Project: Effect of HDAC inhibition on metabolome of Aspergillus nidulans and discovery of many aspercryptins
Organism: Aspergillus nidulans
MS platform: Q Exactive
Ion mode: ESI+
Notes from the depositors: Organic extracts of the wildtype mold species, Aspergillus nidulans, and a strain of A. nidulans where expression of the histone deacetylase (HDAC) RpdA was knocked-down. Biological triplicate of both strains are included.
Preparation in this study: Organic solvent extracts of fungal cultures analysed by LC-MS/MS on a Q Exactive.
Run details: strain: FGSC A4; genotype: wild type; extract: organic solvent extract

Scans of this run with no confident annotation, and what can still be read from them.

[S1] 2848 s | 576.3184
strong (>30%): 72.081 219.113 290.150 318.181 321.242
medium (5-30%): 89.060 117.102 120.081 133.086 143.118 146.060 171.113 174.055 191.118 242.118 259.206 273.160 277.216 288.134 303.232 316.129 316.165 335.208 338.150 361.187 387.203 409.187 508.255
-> Ion C32H42N5O5+, likely [M+H]+ of C32H41N5O5; structure open.
Peaks: 72.081 = C4H10N+ | 117.102 = C5H13N2O+ | 120.081 = C8H10N+ | 143.118 = C7H15N2O+ | 146.060 = C9H8NO+ | 171.113 = C8H15N2O2+ | 174.055 = C10H8NO2+ | 191.118 = C11H15N2O+ | 219.113 = C12H15N2O2+ | 242.118 = C15H16NO2+ | 259.206 = C18H27O+ | 273.160 = C16H21N2O2+ | 277.216 = C18H29O2+ | 288.134 = C15H18N3O3+ | 290.150 = C15H20N3O3+ | 303.232 = C20H31O2+ | 316.129 = C16H18N3O4+ | 316.165 = C17H22N3O3+ | 318.181 = C17H24N3O3+ | 321.242 = C20H33O3+ | 335.208 = C17H27N4O3+ | 338.150 = C19H20N3O3+ | 361.187 = C18H25N4O4+ | 387.203 = C20H27N4O4+ | 409.187 = C22H25N4O4+ | 508.255 = C27H34N5O5+

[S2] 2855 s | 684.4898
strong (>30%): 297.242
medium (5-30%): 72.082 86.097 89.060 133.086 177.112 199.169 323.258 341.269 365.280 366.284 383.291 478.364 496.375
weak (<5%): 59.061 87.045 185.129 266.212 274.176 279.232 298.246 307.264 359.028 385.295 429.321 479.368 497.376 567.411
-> Ion C34H70NO12+, likely [M+NH4]+ of C34H66O12; structure open.
Peaks: 87.045 = C4H7O2+ | 89.060 = C4H9O2+ | 133.086 = C6H13O3+ | 177.112 = C8H17O4+ | 199.169 = C12H23O2+ | 279.232 = C18H31O2+ | 297.242 = C18H33O3+ | 323.258 = C20H35O3+ | 341.269 = C20H37O4+

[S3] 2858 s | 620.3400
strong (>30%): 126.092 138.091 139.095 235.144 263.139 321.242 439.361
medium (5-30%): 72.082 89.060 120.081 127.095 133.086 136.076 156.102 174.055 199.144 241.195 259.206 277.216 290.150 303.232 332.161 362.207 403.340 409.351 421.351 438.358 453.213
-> Fragments with one fitting formula: 120.081 C8H10N+, 89.060 C4H9O2+, 72.082 C4H10N+. No confident formula. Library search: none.

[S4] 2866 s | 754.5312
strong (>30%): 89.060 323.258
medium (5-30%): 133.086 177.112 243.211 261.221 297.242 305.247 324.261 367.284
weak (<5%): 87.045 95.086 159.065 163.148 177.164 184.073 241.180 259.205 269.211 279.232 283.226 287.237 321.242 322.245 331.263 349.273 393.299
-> Ion C38H76NO13+, likely [M+NH4]+ of C38H72O13; structure open.
Peaks: 87.045 = C4H7O2+ | 89.060 = C4H9O2+ | 133.086 = C6H13O3+ | 177.112 = C8H17O4+ | 243.211 = C18H27+ | 261.221 = C18H29O+ | 297.242 = C18H33O3+ | 305.247 = C20H33O2+ | 323.258 = C20H35O3+ | 367.284 = C22H39O4+

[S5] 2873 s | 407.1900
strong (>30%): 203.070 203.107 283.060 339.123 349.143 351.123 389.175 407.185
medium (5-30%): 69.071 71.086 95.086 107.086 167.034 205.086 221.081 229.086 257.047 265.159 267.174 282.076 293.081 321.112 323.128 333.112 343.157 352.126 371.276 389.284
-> Likely calcium adduct ion: CaC16H35N2O5S+.

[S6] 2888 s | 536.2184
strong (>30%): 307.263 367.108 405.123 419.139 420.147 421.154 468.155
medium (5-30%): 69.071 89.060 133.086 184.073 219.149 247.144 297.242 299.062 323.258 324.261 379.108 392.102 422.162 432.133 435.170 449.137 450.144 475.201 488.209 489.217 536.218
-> Neutral losses: C5H8 to 468.155. Fragments with one fitting formula: 89.060 C4H9O2+, 69.071 C5H9+. No confident formula. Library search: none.

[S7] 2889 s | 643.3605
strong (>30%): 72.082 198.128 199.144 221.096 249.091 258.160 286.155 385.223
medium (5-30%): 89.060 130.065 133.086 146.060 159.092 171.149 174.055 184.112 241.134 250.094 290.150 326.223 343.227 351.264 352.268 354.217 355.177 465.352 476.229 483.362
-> Fragments with one fitting formula: 159.092 C10H11N2+, 130.065 C9H8N+, 89.060 C4H9O2+, 72.082 C4H10N+. No confident formula. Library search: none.

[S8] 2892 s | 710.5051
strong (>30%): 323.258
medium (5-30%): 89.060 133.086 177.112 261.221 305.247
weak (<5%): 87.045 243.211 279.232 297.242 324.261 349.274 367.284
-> Ion C36H72NO12+, likely [M+NH4]+ of C36H68O12; structure open.
Peaks: 89.060 = C4H9O2+ | 133.086 = C6H13O3+ | 177.112 = C8H17O4+ | 243.211 = C18H27+ | 261.221 = C18H29O+ | 305.247 = C20H33O2+ | 323.258 = C20H35O3+

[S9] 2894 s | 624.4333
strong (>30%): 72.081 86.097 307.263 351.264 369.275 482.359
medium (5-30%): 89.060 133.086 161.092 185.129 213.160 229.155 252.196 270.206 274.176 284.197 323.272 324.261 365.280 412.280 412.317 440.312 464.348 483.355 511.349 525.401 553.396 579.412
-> Tentatively emericellamide F, CCCCCCCCC(C)C1CC(=O)NCC(=O)NC(C(C)C)C(=O)NC(CC(C)C)C(=O)NC(C)C(=O)NC(C)C(=O)O1 or a related isomer (C32H57N5O7, [M+H]+). Class: Peptidomimetics.
Peaks: 72.081 = C4H10N+ | 86.097 = C5H12N+ | 161.092 = C6H13N2O3+ | 185.129 = C9H17N2O2+ | 213.160 = C11H21N2O2+ | 229.155 = C11H21N2O3+ | 252.196 = C15H26NO2+ | 270.206 = C15H28NO3+ | 274.176 = C12H24N3O4+ | 284.197 = C14H26N3O3+ | 307.263 = C20H35O2+ | 324.261 = C13H34N5O4+ | 365.280 = C21H37N2O3+ | 369.275 = C20H37N2O4+ | 412.280 = C21H38N3O5+ | 412.317 = C22H42N3O4+ | 440.312 = C23H42N3O5+ | 464.348 = C26H46N3O4+ | 482.359 = C26H48N3O5+ | 483.355 = C25H47N4O5+ | 511.349 = C26H47N4O6+ | 525.401 = C28H53N4O5+ | 553.396 = C29H53N4O6+ | 579.412 = C31H55N4O6+
Possible structures for C32H57N5O7 [M+H]+ (probability): 0.24 emericellamide F, CCCCCCCCC(C)C1CC(=O)NCC(=O)NC(C(C)C)C(=O)NC(CC(C)C)C(=O)NC(C)C(=O)NC(C)C(=O)O1 | 0.11 emericellamide E, CCCCCCCCCC1OC(=O)C(C)NC(=O)C(C)NC(=O)C(CC(C)C)NC(=O)C(C(C)C)NC(=O)CNC(=O)C1C | 0.65 not listed

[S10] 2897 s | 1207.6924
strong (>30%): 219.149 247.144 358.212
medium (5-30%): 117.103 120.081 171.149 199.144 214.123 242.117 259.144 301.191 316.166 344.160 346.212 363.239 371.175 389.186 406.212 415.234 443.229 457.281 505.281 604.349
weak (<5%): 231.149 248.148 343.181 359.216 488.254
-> Tentatively Nidulanin A, C=CC(C)(C)Nc1ccccc1C(=O)CC1NC(=O)C(C(C)C)NC(=O)C(C(C)C)NC(=O)C(Cc2ccccc2)NC1=O or a related isomer (C34H45N5O5, [2M+H]+). Another ion of the same compound would help confirm this.
Peaks: 117.103 = C5H13N2O+ | 120.081 = C8H10N+ | 171.149 = C9H19N2O+ | 199.144 = C10H19N2O2+ | 214.123 = C14H16NO+ | 219.149 = C13H19N2O+ | 231.149 = C14H19N2O+ | 242.117 = C15H16NO2+ | 247.144 = C14H19N2O2+ | 259.144 = C15H19N2O2+ | 301.191 = C18H25N2O2+ | 316.166 = C17H22N3O3+

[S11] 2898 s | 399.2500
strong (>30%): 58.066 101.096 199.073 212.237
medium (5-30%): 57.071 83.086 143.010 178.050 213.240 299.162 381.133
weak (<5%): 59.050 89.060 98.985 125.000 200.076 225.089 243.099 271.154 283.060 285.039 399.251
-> [M+H]+ of C18H39O7P; best candidate, uncertain: Tri(butoxyethyl)phosphate, CCCCOCCOP(=O)(OCCOCCCC)OCCOCCCC.
Peaks: 57.071 = C4H9+ | 83.086 = C6H11+ | 98.985 = H4O4P+ | 101.096 = C6H13O+ | 143.010 = C2H8O5P+ | 199.073 = C6H16O5P+ | 299.162 = C12H28O6P+ | 399.251 = C18H40O7P+ (precursor)
Possible structures for C18H39O7P [M+H]+ (probability): 0.61 Tri(butoxyethyl)phosphate, CCCCOCCOP(=O)(OCCOCCCC)OCCOCCCC | 0.05 tris[2-(2-methylpropoxy)ethyl] phosphate, CC(C)COCCOP(=O)(OCCOCC(C)C)OCCOCC(C)C | 0.04 tris(2-butan-2-yloxyethyl) phosphate, CCC(C)OCCOP(=O)(OCCOC(C)CC)OCCOC(C)CC | 0.30 not listed

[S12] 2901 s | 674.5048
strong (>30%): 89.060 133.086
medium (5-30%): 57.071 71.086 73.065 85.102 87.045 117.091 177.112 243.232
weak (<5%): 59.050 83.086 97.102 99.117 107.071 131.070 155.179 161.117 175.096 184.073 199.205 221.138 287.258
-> Tentatively CCCCCCCCCCCOCCOCCOCCOCCOCCOCCOCCOCCOCCOCCOCCO or a related isomer (C33H68O12, [M+NH4]+).
Peaks: 57.071 = C4H9+ | 71.086 = C5H11+ | 73.065 = C4H9O+ | 85.102 = C6H13+ | 87.045 = C4H7O2+ | 89.060 = C4H9O2+ | 99.117 = C7H15+ | 117.091 = C6H13O2+ | 131.070 = C6H11O3+ | 133.086 = C6H13O3+ | 155.179 = C11H23+ | 177.112 = C8H17O4+ | 243.232 = C15H31O2+
Possible structures for C33H68O12 [M+NH4]+ (probability): 0.61 CCCCCCCCCCCOCCOCCOCCOCCOCCOCCOCCOCCOCCOCCOCCO | 0.39 not listed

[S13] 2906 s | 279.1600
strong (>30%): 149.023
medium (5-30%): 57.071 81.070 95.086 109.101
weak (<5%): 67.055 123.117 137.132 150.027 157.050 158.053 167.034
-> Ion C16H23O4+, likely [M+H]+ of C16H22O4; structure open.
Peaks: 57.071 = C4H9+ | 81.070 = C6H9+ | 95.086 = C7H11+ | 109.101 = C8H13+ | 123.117 = C9H15+ | 149.023 = C8H5O3+
Possible structures for C16H22O4 [M+H]+ (probability): 0.30 Dibutyl phthalate, CCCCOC(=O)c1ccccc1C(=O)OCCCC | 0.08 Diisobutyl phthalate, CC(C)COC(=O)c1ccccc1C(=O)OCC(C)C | 0.62 not listed

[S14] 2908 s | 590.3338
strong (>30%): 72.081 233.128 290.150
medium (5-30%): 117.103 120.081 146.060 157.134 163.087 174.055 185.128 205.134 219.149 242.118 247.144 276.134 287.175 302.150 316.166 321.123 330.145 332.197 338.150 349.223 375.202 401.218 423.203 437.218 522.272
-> Ion C33H44N5O5+, likely [M+H]+ of C33H43N5O5; structure open.
Peaks: 72.081 = C4H10N+ | 117.103 = C5H13N2O+ | 120.081 = C8H10N+ | 146.060 = C9H8NO+ | 157.134 = C8H17N2O+ | 163.087 = C9H11N2O+ | 174.055 = C10H8NO2+ | 185.128 = C9H17N2O2+ | 205.134 = C12H17N2O+ | 219.149 = C13H19N2O+ | 233.128 = C13H17N2O2+ | 242.118 = C15H16NO2+ | 247.144 = C14H19N2O2+ | 276.134 = C14H18N3O3+ | 287.175 = C17H23N2O2+ | 290.150 = C15H20N3O3+ | 302.150 = C16H20N3O3+ | 316.166 = C17H22N3O3+ | 321.123 = C19H17N2O3+ | 330.145 = C17H20N3O4+ | 332.197 = C18H26N3O3+ | 338.150 = C19H20N3O3+ | 349.223 = C18H29N4O3+ | 375.202 = C19H27N4O4+ | 401.218 = C21H29N4O4+ | 423.203 = C23H27N4O4+ | 437.218 = C24H29N4O4+ | 522.272 = C28H36N5O5+

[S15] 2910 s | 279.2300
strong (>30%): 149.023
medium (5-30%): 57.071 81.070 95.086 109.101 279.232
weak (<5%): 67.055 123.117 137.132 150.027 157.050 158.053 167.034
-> Tentative composition C18H31O2+. Much of the strong signal is not assigned to this ion.

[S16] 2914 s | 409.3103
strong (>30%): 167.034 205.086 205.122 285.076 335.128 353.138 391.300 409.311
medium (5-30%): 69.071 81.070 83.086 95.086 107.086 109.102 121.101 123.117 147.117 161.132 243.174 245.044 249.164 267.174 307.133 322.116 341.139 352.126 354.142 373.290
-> Neutral losses: H2O to 391.300, 2 H2O to 373.290. Fragments with one fitting formula: 161.132 C12H17+, 147.117 C11H15+, 123.117 C9H15+, 121.101 C9H13+, 109.102 C8H13+, 107.086 C8H11+, 95.086 C7H11+, 83.086 C6H11+, 81.070 C6H9+, 69.071 C5H9+. No confident formula. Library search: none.

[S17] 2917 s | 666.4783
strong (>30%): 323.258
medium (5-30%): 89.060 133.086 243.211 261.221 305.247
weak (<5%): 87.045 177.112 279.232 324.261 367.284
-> Tentative composition C34H68NO11+.
Peaks: 89.060 = C4H9O2+ | 133.086 = C6H13O3+ | 177.112 = C8H17O4+ | 243.211 = C18H27+ | 261.221 = C18H29O+ | 305.247 = C20H33O2+ | 323.258 = C20H35O3+
Possible structures for C34H64O11 [M+NH4]+ (probability): 0.07 O=CCCCCCCCC=CCCCCCCCC(=O)OCCOCCOCCOCCOCCOCCOCCOCCO (in silico) | 0.04 CCCCCC1OC1CC=CCCCCCCCC(=O)OCCOCCOCCOCCOCCOCCOCCOCCO (in silico) | 0.89 not listed

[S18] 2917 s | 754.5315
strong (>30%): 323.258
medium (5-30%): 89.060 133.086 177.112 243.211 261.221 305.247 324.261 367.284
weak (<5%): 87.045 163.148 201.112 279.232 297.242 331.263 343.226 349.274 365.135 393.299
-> Ion C38H76NO13+, likely [M+NH4]+ of C38H72O13; structure open.
Peaks: 89.060 = C4H9O2+ | 133.086 = C6H13O3+ | 177.112 = C8H17O4+ | 243.211 = C18H27+ | 261.221 = C18H29O+ | 305.247 = C20H33O2+ | 323.258 = C20H35O3+ | 367.284 = C22H39O4+

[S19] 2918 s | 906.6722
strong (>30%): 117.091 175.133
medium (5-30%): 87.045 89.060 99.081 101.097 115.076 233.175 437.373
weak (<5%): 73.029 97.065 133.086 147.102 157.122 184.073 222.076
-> Likely CC(O)COC(C)COC(C)COC(C)COC(C)COC(C)COC(C)COC(C)COC(C)COC(C)COC(C)COC(C)COC(C)COC(C)COC(C)CO (C45H92O16, [M+NH4]+).
Peaks: 87.045 = C4H7O2+ | 89.060 = C4H9O2+ (piece *COC(C)CO) | 99.081 = C6H11O+ | 101.097 = C6H13O+ | 115.076 = C6H11O2+ | 117.091 = C6H13O2+ | 175.133 = C9H19O3+ | 233.175 = C12H25O4+
Possible structures for C45H92O16 [M+NH4]+ (probability): 0.76 CC(O)COC(C)COC(C)COC(C)COC(C)COC(C)COC(C)COC(C)COC(C)COC(C)COC(C)COC(C)COC(C)COC(C)COC(C)CO | 0.24 not listed
